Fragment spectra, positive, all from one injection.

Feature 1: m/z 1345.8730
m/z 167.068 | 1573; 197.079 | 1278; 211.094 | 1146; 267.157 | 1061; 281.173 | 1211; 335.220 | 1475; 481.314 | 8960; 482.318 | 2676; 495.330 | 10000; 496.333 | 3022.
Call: C73H126NaO20+; most likely C73H126O20 as [M+Na]+. No structure assigned. (p = 0.72). Retention 14.1 min.
Possible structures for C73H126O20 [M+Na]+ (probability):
- COC1CC(C)OC(CCC(C)C(O)C(C)C2OC(=O)C(C)=CCC(O)CC3C=CCC(CC(OC)C(C)C(O)CC(O)C(C)C(C(C)C(O)C(C)CCC4CC(OC)CC(C)O4)OC(=O)C(C)=CCC(O)CC4C=CCC(CC(OC)CC(O)CC(O)C2C)O4)O3)C1 16%
- bistheonellide C, COC1CC(C)OC(CCC(C)C(O)C(C)C2OC(=O)C(C)=CCC(O)CC3C=CCC(CC(OC)C(C)C(O)CC(O)C(C)C(C(C)C(O)C(C)CCC4CC(OC)CC(C)O4)OC(=O)C(C)=CCC(O)CC4C=CCC(CC(O)C(C)C(O)CC(O)C2C)O4)O3)C1 5%
- COC1CC(C)OC(CCC(C)C(O)C(C)C2CC(O)CC(O)C(C)C(OC)CC3CC=CC(CC(O)CC=C(C)C(=O)OC(C(C)C(O)C(C)CCC4CC(OC)CC(C)O4)C(C)C(O)CC(O)C(C)C(OC)CC4CC=CC(CC(O)CC=C(C)C(=O)O2)O4)O3)C1 (in silico) 4%
- none of these 75%
Fragment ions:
- 167.068 = C7H12NaO3+
- 197.079 = C8H14NaO4+
- 211.094 = C9H16NaO4+
- 267.157 = C13H24NaO4+
- 281.173 = C14H26NaO4+
- 335.220 = C18H32NaO4+

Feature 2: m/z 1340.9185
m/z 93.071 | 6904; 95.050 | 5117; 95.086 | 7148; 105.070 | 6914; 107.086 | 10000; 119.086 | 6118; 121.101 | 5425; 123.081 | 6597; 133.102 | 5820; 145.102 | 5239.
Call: Tentative composition C73H130NO20+. (p = 0.56). Retention 14.2 min.
Fragment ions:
- 93.071 = C7H9+
- 95.050 = C6H7O+
- 95.086 = C7H11+
- 105.070 = C8H9+
- 107.086 = C8H11+
- 119.086 = C9H11+
- 121.101 = C9H13+
- 123.081 = C8H11O+
- 133.102 = C10H13+
- 145.102 = C11H13+

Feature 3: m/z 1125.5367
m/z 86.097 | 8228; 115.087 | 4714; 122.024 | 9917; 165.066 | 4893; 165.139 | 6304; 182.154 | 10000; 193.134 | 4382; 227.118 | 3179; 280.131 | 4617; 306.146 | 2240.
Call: Low-mass fragments fit 165.139 C10H17N2+, 115.087 C5H11N2O+, 86.097 C5H12N+. Commonly read as 86.097 (leucine or isoleucine immonium), though other structures fit. No formula scored well. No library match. Retention 14.2 min.

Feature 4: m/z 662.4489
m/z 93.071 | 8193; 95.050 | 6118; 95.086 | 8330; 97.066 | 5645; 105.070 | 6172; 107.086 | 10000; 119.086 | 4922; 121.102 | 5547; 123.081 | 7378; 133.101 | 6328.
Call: Low-mass fragments fit 133.101 C10H13+, 123.081 C8H11O+, 121.102 C9H13+, 119.086 C9H11+, 107.086 C8H11+, 105.070 C8H9+, 97.066 C6H9O+, 95.086 C7H11+, 95.050 C6H7O+, 93.071 C7H9+. Formula candidates: C34H64NO11+, score 0.25. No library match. Retention 14.3 min.

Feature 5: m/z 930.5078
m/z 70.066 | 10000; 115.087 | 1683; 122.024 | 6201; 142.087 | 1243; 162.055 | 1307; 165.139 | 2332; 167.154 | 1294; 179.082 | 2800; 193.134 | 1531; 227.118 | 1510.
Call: Low-mass fragments fit 167.154 C10H19N2+, 165.139 C10H17N2+, 142.087 C7H12NO2+, 115.087 C5H11N2O+, 70.066 C4H8N+. Commonly read as 70.066 (proline immonium), though other structures fit. No formula scored well. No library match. Retention 14.4 min.

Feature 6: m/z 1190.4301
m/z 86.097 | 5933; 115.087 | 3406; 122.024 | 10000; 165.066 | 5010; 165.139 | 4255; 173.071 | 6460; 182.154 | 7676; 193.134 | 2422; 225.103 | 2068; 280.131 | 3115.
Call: Low-mass fragments fit 165.139 C10H17N2+, 115.087 C5H11N2O+, 86.097 C5H12N+. Commonly read as 86.097 (leucine or isoleucine immonium), though other structures fit. No formula scored well. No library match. Retention 14.4 min.

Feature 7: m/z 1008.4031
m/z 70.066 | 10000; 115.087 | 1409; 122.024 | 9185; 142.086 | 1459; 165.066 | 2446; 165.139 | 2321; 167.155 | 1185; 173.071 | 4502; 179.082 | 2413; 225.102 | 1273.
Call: Low-mass fragments fit 167.155 C10H19N2+, 165.139 C10H17N2+, 115.087 C5H11N2O+, 70.066 C4H8N+. Commonly read as 70.066 (proline immonium), though other structures fit. No formula scored well. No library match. Retention 14.4 min.

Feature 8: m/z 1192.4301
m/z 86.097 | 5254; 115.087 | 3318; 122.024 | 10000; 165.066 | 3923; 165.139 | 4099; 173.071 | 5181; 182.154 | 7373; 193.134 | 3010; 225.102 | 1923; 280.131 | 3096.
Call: Low-mass fragments fit 165.139 C10H17N2+, 115.087 C5H11N2O+, 86.097 C5H12N+. Commonly read as 86.097 (leucine or isoleucine immonium), though other structures fit. No formula scored well. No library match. Retention 14.5 min.

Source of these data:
Sample origin: Theonella swinhoei
Acquired on: Q Exactive
Preparation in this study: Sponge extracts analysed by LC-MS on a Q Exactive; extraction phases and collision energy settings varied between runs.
Dataset: Theonella swinhoei (white chemotype)
